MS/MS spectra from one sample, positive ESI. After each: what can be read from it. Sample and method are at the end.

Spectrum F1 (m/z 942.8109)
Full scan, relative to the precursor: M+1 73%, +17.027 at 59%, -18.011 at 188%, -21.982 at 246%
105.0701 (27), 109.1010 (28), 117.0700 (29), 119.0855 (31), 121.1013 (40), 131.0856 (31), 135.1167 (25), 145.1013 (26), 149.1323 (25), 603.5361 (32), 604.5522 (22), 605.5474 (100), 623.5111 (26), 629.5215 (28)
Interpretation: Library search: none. Formula: undetermined. Fragments with one fitting formula: 149.1323 C11H17+, 145.1013 C11H13+, 135.1167 C10H15+, 131.0856 C10H11+, 121.1013 C9H13+, 119.0855 C9H11+, 117.0700 C9H9+, 109.1010 C8H13+, 105.0701 C8H9+. RT 1216 s. CE 30.

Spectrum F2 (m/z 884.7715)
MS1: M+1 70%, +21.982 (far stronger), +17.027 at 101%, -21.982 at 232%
95.0851 (100, C7H11+), 107.0855 (40, C8H11+), 109.1012 (58, C8H13+), 121.1015 (54, C9H13+), 123.1174 (42, C9H15+), 135.1171 (38, C10H15+), 561.4903 (34), 562.4926 (48), 563.4966 (41), 585.4803 (36), 586.4942 (61, C38H66O4+•), 587.4969 (80), 599.4949 (41), 625.5131 (30)
Interpretation: Ion formula probably C56H102NO6+. RT 1221 s. CE 30.

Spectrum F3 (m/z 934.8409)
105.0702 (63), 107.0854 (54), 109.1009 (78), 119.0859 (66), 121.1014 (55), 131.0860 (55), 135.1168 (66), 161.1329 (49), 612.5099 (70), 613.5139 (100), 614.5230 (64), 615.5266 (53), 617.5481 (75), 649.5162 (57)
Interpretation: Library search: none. Formula: undetermined. Fragments with one fitting formula: 135.1168 C10H15+, 121.1014 C9H13+, 109.1009 C8H13+, 107.0854 C8H11+. The spectrum may be mixed. RT 1220 s. CE 30.

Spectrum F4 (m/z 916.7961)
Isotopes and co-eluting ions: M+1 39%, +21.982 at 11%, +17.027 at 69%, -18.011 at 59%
97.1011 (29, C7H13+), 102.1277 (60), 107.0848 (18, C8H11+), 109.1014 (35, C8H13+), 121.1010 (25, C9H13+), 123.1167 (23, C9H15+), 135.1170 (25, C10H15+), 137.1330 (17, C10H17+), 233.2275 (18), 601.5207 (19), 603.5223 (100, C38H69NO4+•), 615.5372 (42), 617.5211 (28), 631.5308 (41)
Interpretation: Ion formula probably C57H106NO7+. Likely class: Glycerolipids. RT 1217 s. CE 30.

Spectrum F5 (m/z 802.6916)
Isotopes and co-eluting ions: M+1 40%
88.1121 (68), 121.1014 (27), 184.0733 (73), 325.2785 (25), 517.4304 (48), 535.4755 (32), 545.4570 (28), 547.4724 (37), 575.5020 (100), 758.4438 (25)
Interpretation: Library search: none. Formula: undetermined. Fragments with one fitting formula: 121.1014 C9H13+, 88.1121 C5H14N+. RT 1216 s. CE 30.

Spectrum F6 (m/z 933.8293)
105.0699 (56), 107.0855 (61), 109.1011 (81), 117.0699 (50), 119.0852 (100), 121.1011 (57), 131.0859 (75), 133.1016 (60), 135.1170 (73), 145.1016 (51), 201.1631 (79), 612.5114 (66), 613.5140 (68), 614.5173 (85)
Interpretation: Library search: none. Formula: undetermined. Fragments with one fitting formula: 135.1170 C10H15+, 121.1011 C9H13+, 119.0852 C9H11+, 117.0699 C9H9+, 109.1011 C8H13+, 107.0855 C8H11+, 105.0699 C8H9+. The spectrum may be mixed. RT 1217 s. CE 30.

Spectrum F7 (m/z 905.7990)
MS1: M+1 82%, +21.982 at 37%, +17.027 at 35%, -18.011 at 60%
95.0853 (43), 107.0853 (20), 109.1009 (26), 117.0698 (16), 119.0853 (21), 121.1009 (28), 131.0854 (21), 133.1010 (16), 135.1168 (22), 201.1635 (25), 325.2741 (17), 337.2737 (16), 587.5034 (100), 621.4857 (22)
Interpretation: Ion formula probably C56H106NO7+. RT 1220 s. CE 30.

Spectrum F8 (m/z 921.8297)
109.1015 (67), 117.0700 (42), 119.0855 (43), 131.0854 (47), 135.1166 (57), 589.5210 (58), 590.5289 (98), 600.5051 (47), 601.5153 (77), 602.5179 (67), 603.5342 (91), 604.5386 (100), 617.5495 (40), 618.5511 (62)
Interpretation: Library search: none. Formula: undetermined. Fragments with one fitting formula: 135.1166 C10H15+, 131.0854 C10H11+, 119.0855 C9H11+, 117.0700 C9H9+. The spectrum may be mixed. RT 1217 s. CE 30.

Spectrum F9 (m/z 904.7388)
95.0853 (72, C7H11+), 97.1011 (29, C7H13+), 109.1010 (46, C8H13+), 121.1015 (26, C9H13+), 123.1172 (26, C9H15+), 135.1171 (28, C10H15+), 587.5059 (28, C41H65NO+•), 589.5186 (100, C38H69O4+), 591.5226 (46, C37H69NO4+•), 601.5195 (29, C39H69O4+), 603.5259 (35), 605.5134 (63, C38H69O5+), 617.5432 (29), 619.5287 (44, C39H71O5+)
Interpretation: Ion formula probably C58H98NO6+. The spectrum may be mixed. RT 1217 s. CE 30.

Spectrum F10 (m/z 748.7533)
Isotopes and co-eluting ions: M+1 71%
88.1119 (100, C5H14N+), 138.0772 (2), 306.8518 (2), 378.4264 (3), 428.7091 (2)
Interpretation: Ion formula probably C49H98NO3+. This scan alone may not settle the call. RT 1217 s. CE 30.

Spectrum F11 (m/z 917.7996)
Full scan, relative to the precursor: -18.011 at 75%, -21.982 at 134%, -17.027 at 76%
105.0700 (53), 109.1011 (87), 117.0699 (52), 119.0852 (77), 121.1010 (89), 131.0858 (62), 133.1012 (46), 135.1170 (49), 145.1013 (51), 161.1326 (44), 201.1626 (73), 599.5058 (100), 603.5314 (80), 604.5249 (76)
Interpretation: Ion formula probably C57H106NO7+. The selected precursor is its M+1 isotope peak. RT 1220 s. CE 30.

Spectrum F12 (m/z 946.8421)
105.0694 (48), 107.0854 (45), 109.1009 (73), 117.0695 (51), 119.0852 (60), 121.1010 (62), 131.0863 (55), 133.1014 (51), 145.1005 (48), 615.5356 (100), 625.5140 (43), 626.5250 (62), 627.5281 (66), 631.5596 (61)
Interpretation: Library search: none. Formula: undetermined. Fragments with one fitting formula: 145.1005 C11H13+, 133.1014 C10H13+, 121.1010 C9H13+, 119.0852 C9H11+, 117.0695 C9H9+, 109.1009 C8H13+, 107.0854 C8H11+, 105.0694 C8H9+. The spectrum may be mixed. RT 1218 s. CE 30.

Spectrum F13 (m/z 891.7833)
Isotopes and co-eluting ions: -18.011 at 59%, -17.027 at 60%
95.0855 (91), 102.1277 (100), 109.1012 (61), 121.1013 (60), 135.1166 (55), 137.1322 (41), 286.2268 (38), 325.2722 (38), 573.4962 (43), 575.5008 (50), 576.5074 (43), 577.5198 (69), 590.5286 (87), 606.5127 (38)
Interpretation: Ion formula C55H104NO7+; adduct and structure open. Likely class: Glycerolipids. The selected precursor is its M+1 isotope peak. RT 1220 s. CE 30.

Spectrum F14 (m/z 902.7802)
95.0853 (29, C7H11+), 102.1271 (100), 109.1009 (42, C8H13+), 123.1166 (20, C9H15+), 148.9165 (16), 170.1580 (16), 257.0959 (16, C19H13O+), 563.5053 (47), 589.5203 (35), 591.5352 (22, C38H71O4+), 603.5197 (28, C35H71O7+), 617.5220 (16), 756.4296 (15)
Interpretation: Ion formula C56H104NO7+; adduct and structure open. Likely class: Glycerolipids. This scan alone may not settle the call. The spectrum may be mixed. RT 1219 s. CE 30.

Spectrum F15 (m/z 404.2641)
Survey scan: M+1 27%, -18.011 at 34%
88.1119 (100, C5H14N+), 102.1275 (29, C6H16N+), 113.0838 (11), 178.1979 (10), 230.1273 (12)
Interpretation: Ion formula probably C20H38NO7+. This scan alone may not settle the call. RT 1217 s. CE 30.

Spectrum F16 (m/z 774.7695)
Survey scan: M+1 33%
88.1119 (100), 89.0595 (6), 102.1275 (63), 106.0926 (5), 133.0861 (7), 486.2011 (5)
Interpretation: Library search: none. Formula: undetermined. Fragments with one fitting formula: 133.0861 C6H13O3+, 102.1275 C6H16N+, 89.0595 C4H9O2+, 88.1119 C5H14N+. RT 1217 s. CE 30.

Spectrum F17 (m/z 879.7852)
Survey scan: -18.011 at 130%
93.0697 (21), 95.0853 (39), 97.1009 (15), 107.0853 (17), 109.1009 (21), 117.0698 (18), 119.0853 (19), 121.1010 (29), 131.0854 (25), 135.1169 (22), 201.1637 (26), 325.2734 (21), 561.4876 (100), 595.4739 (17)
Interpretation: Ion formula probably C54H104NO7+. The selected precursor is its M+1 isotope peak. RT 1221 s. CE 30.

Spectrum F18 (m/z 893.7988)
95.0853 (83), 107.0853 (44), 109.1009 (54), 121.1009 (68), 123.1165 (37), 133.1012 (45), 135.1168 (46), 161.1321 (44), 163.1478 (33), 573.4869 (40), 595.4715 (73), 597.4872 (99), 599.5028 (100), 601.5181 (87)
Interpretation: Ion formula probably C55H106NO7+. The selected precursor is its M+1 isotope peak. The spectrum may be mixed. RT 1218 s. CE 30.

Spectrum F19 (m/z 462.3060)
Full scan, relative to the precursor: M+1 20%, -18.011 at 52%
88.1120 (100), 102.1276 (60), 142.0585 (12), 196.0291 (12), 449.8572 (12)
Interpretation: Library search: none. Formula: undetermined. Fragments with one fitting formula: 102.1276 C6H16N+, 88.1120 C5H14N+. RT 1217 s. CE 30.

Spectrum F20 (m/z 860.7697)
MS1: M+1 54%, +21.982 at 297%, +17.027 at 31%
184.0728 (21, C9H12O4+•), 246.7528 (20), 309.9548 (22), 325.2768 (28, C23H35N+•), 524.1858 (21), 575.5031 (100, C37H67O4+), 621.4464 (20)
Interpretation: Ion formula probably C54H102NO6+. Likely class: Glycerolipids. RT 1216 s. CE 30.

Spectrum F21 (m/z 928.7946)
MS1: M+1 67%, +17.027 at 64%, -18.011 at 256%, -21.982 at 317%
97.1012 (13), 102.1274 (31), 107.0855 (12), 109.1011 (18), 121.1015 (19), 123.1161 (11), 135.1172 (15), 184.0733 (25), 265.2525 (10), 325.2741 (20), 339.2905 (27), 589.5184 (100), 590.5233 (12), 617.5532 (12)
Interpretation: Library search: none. Formula: undetermined. Fragments with one fitting formula: 123.1161 C9H15+, 109.1011 C8H13+, 107.0855 C8H11+, 102.1274 C6H16N+, 97.1012 C7H13+. RT 1216 s. CE 30.

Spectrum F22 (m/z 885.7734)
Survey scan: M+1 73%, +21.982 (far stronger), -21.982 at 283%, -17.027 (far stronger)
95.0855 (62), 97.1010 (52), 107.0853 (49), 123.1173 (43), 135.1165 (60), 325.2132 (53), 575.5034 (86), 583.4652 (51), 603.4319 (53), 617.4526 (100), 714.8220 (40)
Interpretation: Ion formula C56H102NO6+; adduct and structure open. Likely class: Glycerolipids. The selected precursor is its M+1 isotope peak. RT 1220 s. CE 30.

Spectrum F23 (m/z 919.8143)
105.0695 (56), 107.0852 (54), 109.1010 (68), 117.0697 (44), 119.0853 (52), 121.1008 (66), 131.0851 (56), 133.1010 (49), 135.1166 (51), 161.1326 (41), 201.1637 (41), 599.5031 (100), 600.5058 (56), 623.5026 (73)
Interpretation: Ion formula C57H108NO7+; adduct and structure open. Likely class: Glycerolipids. The selected precursor is its M+1 isotope peak. The spectrum may be mixed. RT 1220 s. CE 30.

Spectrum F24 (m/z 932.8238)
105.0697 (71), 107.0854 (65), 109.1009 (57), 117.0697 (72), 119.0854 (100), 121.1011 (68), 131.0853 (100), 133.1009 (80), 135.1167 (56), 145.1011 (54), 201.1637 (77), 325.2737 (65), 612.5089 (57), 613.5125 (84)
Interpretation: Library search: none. Formula: undetermined. Fragments with one fitting formula: 145.1011 C11H13+, 135.1167 C10H15+, 133.1009 C10H13+, 131.0853 C10H11+, 121.1011 C9H13+, 119.0854 C9H11+, 117.0697 C9H9+, 109.1009 C8H13+, 107.0854 C8H11+, 105.0697 C8H9+. The spectrum may be mixed. RT 1217 s. CE 30.

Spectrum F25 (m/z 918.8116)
105.0695 (61, C8H9+), 109.1009 (55, C8H13+), 117.0696 (58, C9H9+), 119.0853 (74, C9H11+), 121.1010 (61, C9H13+), 131.0852 (75, C10H11+), 133.1009 (55, C10H13+), 145.1009 (43, C11H13+), 159.1166 (47, C12H15+), 201.1637 (59, C15H21+), 313.2742 (74), 599.5032 (100), 603.5342 (55, C39H71O4+), 605.5280 (50)
Interpretation: Ion formula C57H108NO7+; adduct and structure open. Likely class: Glycerolipids. This scan alone may not settle the call. The spectrum may be mixed. RT 1221 s. CE 30.

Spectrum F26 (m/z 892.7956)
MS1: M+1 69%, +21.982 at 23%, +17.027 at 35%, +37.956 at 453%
95.0854 (74, C7H11+), 97.1013 (30, C7H13+), 109.1013 (32, C8H13+), 121.1010 (26, C9H13+), 123.1173 (24, C9H15+), 573.4880 (25), 575.5067 (29), 577.5183 (100, C37H69O4+), 579.5235 (30), 591.5085 (33), 593.5177 (26), 605.5151 (47), 607.5282 (36, C38H71O5+), 619.5298 (34, C39H71O5+)
Interpretation: Ion formula probably C55H106NO7+. This scan alone may not settle the call. RT 1220 s. CE 30.

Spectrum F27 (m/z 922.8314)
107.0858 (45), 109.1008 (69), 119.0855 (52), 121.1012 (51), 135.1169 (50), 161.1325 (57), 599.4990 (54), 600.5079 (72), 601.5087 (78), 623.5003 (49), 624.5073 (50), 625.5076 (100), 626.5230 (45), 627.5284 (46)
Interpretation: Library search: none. Formula: undetermined. Fragments with one fitting formula: 161.1325 C12H17+, 135.1169 C10H15+, 121.1012 C9H13+, 119.0855 C9H11+, 109.1008 C8H13+, 107.0858 C8H11+. The spectrum may be mixed. RT 1220 s. CE 30.

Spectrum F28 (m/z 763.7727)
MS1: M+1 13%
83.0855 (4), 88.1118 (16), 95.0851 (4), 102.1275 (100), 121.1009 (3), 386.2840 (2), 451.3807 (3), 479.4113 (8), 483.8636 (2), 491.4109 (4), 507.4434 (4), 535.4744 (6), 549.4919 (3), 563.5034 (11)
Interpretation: Ion formula probably C50H100NO3+. The selected precursor is its M+1 isotope peak. RT 1216 s. CE 30.

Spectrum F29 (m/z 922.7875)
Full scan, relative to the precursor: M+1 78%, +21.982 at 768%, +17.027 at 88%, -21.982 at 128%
107.0856 (60, C8H11+), 109.1014 (70, C8H13+), 119.0859 (52, C9H11+), 121.1010 (67, C9H13+), 123.1168 (75, C9H15+), 135.1170 (64, C10H15+), 590.5247 (49, C38H70O4+•), 600.5089 (59, C39H68O4+•), 601.5074 (47), 603.5311 (61), 604.5368 (100), 605.5470 (98), 624.5114 (88, C41H68O4+•), 625.5095 (90)
Interpretation: Ion formula probably C59H104NO6+. This scan alone may not settle the call. RT 1218 s. CE 30.

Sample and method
Source: Caenorhabditis elegans
Instrument: Thermo Orbitrap ID-X Tribrid
Run details: genotype: wild type; time: day 1 adult; material: whole worms (day 1 adults); medium: NGM plates with OP50, 51 mM NaCl; method: positive mode lipidomics, C18; chromatography: Reversed phase; Thermo Accucore Vanquish C18+ UHPLC (100 x 2.1mm, 1.5um)
Study: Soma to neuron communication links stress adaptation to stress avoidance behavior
